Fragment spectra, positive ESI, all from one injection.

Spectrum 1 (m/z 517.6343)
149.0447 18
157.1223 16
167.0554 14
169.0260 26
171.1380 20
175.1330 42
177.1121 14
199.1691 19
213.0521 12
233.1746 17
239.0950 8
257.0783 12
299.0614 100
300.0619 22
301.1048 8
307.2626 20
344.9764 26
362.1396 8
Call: Likely siloxane background ion. It comes off at 2232 s.

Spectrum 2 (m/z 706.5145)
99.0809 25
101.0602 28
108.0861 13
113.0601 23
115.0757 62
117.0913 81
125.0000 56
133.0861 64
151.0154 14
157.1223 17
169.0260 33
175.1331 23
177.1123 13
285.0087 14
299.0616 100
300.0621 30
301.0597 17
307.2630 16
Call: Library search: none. Formula: undetermined. Low-mass fragments fit 117.0913 C6H13O2+, 115.0757 C6H11O2+, 113.0601 C6H9O2+, 101.0602 C5H9O2+, 99.0809 C6H11O+. It comes off at 2230 s.

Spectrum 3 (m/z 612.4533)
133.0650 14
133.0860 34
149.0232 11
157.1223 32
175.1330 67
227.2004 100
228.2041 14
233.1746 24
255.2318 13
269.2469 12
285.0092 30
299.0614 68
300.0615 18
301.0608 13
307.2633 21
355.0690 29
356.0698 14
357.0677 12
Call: Likely siloxane background ion. It comes off at 2231 s.

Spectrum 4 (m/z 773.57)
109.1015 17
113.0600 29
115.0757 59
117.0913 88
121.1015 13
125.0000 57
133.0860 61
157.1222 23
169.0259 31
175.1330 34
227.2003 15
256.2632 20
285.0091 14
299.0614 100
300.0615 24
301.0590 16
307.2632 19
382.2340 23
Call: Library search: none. Formula: undetermined. Low-mass fragments fit 121.1015 C9H13+, 117.0913 C6H13O2+, 115.0757 C6H11O2+, 113.0600 C6H9O2+, 109.1015 C8H13+. It comes off at 2234 s.

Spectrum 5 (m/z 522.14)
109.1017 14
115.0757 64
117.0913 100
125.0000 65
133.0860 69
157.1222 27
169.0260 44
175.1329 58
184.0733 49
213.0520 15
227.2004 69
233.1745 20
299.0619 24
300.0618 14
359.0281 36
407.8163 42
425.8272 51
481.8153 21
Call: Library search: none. Formula: undetermined. Low-mass fragments fit 117.0913 C6H13O2+, 115.0757 C6H11O2+, 109.1017 C8H13+. It comes off at 2244 s.

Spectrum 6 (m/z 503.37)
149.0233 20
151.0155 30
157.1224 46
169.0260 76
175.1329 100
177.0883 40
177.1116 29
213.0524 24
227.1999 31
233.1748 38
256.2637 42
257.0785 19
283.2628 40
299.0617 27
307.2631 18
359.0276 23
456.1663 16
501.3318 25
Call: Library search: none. Formula: undetermined. It comes off at 2233 s.

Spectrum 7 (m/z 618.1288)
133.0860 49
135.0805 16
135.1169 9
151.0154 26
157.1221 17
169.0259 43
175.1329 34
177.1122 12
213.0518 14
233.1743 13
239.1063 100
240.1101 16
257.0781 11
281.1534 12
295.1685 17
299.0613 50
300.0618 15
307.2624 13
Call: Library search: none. Formula: undetermined. Low-mass fragments fit 135.1169 C10H15+. It comes off at 2240 s.

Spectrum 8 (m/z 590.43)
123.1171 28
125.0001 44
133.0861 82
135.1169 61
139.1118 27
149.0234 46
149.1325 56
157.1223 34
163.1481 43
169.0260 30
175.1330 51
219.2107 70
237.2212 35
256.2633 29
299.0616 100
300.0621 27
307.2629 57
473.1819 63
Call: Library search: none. Formula: undetermined. Low-mass fragments fit 149.1325 C11H17+, 135.1169 C10H15+, 123.1171 C9H15+. It comes off at 2234 s.

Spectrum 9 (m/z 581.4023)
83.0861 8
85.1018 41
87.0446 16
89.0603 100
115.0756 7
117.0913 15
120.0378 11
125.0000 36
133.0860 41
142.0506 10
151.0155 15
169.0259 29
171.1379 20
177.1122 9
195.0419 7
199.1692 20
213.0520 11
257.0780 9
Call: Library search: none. Formula: undetermined. Low-mass fragments fit 142.0506 C6H8NO3+, 117.0913 C6H13O2+, 89.0603 C4H9O2+, 87.0446 C4H7O2+, 85.1018 C6H13+, 83.0861 C6H11+. It comes off at 2229 s.

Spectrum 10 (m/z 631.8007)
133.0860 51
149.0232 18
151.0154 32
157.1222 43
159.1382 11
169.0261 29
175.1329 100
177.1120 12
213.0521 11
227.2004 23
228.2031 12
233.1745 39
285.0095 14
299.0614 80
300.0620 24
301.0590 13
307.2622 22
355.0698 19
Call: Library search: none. Formula: undetermined. It comes off at 2239 s.

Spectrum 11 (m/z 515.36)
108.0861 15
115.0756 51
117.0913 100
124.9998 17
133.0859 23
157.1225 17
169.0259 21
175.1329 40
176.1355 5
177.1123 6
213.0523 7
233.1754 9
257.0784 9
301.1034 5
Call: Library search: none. Formula: undetermined. Low-mass fragments fit 117.0913 C6H13O2+, 115.0756 C6H11O2+. It comes off at 2242 s.

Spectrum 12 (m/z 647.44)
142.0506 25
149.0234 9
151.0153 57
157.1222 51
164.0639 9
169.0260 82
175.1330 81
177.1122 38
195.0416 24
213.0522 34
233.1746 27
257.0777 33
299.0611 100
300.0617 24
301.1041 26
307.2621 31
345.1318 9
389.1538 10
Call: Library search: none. Formula: undetermined. Low-mass fragments fit 142.0506 C6H8NO3+. It comes off at 2229 s.

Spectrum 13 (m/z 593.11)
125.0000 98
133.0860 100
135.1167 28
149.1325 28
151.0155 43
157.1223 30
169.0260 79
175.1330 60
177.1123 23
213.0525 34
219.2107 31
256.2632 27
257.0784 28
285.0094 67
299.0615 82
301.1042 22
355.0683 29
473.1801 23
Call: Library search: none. Formula: undetermined. Low-mass fragments fit 149.1325 C11H17+, 135.1167 C10H15+. It comes off at 2235 s.

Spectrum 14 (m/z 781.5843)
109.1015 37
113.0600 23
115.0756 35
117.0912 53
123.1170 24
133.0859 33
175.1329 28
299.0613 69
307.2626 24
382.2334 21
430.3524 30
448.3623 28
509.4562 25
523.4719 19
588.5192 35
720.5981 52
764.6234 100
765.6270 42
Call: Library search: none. Formula: undetermined. Low-mass fragments fit 123.1170 C9H15+, 117.0912 C6H13O2+, 115.0756 C6H11O2+, 113.0600 C6H9O2+, 109.1015 C8H13+. It comes off at 2235 s.

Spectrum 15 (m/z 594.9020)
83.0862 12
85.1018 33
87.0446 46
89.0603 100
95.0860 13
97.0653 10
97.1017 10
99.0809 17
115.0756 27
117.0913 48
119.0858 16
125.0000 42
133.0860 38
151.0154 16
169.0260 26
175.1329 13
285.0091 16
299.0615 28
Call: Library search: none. Formula: undetermined. Low-mass fragments fit 119.0858 C9H11+, 117.0913 C6H13O2+, 115.0756 C6H11O2+, 99.0809 C6H11O+, 97.1017 C7H13+, 97.0653 C6H9O+, 95.0860 C7H11+, 89.0603 C4H9O2+, 87.0446 C4H7O2+, 85.1018 C6H13+, 83.0862 C6H11+. It comes off at 2242 s.

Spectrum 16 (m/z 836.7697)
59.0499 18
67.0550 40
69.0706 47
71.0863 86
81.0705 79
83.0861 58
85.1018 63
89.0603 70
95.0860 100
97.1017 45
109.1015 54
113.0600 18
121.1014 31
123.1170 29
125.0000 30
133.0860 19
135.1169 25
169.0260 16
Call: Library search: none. Formula: undetermined. Low-mass fragments fit 135.1169 C10H15+, 123.1170 C9H15+, 121.1014 C9H13+, 113.0600 C6H9O2+, 109.1015 C8H13+, 97.1017 C7H13+, 95.0860 C7H11+, 89.0603 C4H9O2+, 85.1018 C6H13+, 83.0861 C6H11+, 81.0705 C6H9+, 71.0863 C5H11+, 69.0706 C5H9+, 67.0550 C5H7+, 59.0499 C3H7O+. It comes off at 2230 s.

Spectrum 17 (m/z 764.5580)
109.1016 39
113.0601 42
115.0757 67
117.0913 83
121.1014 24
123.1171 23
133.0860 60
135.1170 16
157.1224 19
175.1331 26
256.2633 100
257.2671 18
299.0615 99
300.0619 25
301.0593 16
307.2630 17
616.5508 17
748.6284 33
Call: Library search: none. Formula: undetermined. Low-mass fragments fit 135.1170 C10H15+, 123.1171 C9H15+, 121.1014 C9H13+, 117.0913 C6H13O2+, 115.0757 C6H11O2+, 113.0601 C6H9O2+, 109.1016 C8H13+. It comes off at 2238 s.

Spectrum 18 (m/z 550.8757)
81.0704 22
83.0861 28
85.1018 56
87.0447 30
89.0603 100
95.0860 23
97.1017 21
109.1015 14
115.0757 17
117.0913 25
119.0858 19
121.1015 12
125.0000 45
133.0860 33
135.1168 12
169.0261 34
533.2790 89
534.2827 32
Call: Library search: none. Formula: undetermined. Low-mass fragments fit 135.1168 C10H15+, 121.1015 C9H13+, 119.0858 C9H11+, 117.0913 C6H13O2+, 115.0757 C6H11O2+, 109.1015 C8H13+, 97.1017 C7H13+, 95.0860 C7H11+, 89.0603 C4H9O2+, 87.0447 C4H7O2+, 85.1018 C6H13+, 83.0861 C6H11+, 81.0704 C6H9+. It comes off at 2228 s.

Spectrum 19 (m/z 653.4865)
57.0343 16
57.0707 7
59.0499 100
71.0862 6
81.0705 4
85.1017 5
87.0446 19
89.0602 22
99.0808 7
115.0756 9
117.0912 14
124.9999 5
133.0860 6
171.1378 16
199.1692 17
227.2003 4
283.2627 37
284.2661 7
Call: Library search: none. Formula: undetermined. Low-mass fragments fit 115.0756 C6H11O2+, 99.0808 C6H11O+, 89.0602 C4H9O2+, 87.0446 C4H7O2+, 71.0862 C5H11+, 59.0499 C3H7O+, 57.0707 C4H9+, 57.0343 C3H5O+. It comes off at 2245 s.

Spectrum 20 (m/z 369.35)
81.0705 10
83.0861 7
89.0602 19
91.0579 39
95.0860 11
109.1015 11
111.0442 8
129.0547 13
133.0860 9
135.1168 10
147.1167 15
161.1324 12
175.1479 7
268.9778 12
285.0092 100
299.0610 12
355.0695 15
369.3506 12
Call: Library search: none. Formula: undetermined. Low-mass fragments fit 135.1168 C10H15+, 109.1015 C8H13+, 95.0860 C7H11+, 89.0602 C4H9O2+, 83.0861 C6H11+, 81.0705 C6H9+. It comes off at 2240 s.

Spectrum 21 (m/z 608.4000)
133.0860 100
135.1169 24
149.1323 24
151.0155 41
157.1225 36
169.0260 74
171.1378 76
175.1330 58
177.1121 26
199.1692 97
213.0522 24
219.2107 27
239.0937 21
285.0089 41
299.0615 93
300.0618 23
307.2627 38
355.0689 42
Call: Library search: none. Formula: undetermined. Low-mass fragments fit 135.1169 C10H15+. It comes off at 2243 s.

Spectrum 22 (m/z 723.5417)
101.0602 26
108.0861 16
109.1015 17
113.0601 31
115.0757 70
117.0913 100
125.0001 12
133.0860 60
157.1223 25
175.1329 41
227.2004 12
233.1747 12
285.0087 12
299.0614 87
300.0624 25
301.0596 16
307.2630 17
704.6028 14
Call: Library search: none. Formula: undetermined. Low-mass fragments fit 117.0913 C6H13O2+, 115.0757 C6H11O2+, 113.0601 C6H9O2+, 109.1015 C8H13+, 101.0602 C5H9O2+. It comes off at 2236 s.

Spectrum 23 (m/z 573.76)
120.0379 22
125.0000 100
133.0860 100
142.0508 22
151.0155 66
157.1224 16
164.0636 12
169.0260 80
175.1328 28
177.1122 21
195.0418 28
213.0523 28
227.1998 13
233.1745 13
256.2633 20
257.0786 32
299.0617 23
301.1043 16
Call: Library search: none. Formula: undetermined. Low-mass fragments fit 142.0508 C6H8NO3+. It comes off at 2237 s.

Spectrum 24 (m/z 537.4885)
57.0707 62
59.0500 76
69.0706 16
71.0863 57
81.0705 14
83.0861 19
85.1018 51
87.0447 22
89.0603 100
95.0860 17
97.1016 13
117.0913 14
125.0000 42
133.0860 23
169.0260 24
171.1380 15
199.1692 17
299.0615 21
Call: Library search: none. Formula: undetermined. Low-mass fragments fit 117.0913 C6H13O2+, 97.1016 C7H13+, 95.0860 C7H11+, 89.0603 C4H9O2+, 87.0447 C4H7O2+, 85.1018 C6H13+, 83.0861 C6H11+, 81.0705 C6H9+, 71.0863 C5H11+, 69.0706 C5H9+, 59.0500 C3H7O+, 57.0707 C4H9+. It comes off at 2230 s.

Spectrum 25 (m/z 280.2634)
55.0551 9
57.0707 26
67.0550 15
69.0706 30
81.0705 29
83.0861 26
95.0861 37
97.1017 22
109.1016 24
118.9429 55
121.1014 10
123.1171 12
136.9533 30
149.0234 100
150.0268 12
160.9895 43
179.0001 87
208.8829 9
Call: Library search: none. Formula: undetermined. Low-mass fragments fit 123.1171 C9H15+, 121.1014 C9H13+, 109.1016 C8H13+, 97.1017 C7H13+, 95.0861 C7H11+, 83.0861 C6H11+, 81.0705 C6H9+, 69.0706 C5H9+, 67.0550 C5H7+, 57.0707 C4H9+, 55.0551 C4H7+. It comes off at 2237 s.

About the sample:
Organism or sample type: Theonella swinhoei
Mass spectrometer: Q Exactive
Study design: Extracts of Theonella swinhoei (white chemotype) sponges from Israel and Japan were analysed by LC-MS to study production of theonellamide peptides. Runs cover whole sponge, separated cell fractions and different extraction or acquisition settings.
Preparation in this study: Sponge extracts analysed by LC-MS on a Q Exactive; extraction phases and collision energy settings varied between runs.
Dataset: Theonella swinhoei (white chemotype)
